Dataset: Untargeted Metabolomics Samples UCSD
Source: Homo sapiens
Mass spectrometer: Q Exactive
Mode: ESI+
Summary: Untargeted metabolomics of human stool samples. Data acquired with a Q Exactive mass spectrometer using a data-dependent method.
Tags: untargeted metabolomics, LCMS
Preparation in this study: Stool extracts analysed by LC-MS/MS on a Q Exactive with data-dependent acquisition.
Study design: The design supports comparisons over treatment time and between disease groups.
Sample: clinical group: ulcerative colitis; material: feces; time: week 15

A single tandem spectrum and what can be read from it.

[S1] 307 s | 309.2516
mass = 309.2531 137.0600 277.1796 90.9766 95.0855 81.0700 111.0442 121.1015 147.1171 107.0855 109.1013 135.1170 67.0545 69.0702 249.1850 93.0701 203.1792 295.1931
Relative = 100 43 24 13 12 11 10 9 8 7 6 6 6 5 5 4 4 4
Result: Low-mass fragments fit 109.1013 C8H13+, 107.0855 C8H11+, 95.0855 C7H11+, 93.0701 C7H9+, 81.0700 C6H9+, 69.0702 C5H9+, 67.0545 C5H7+. No formula scored well. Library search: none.
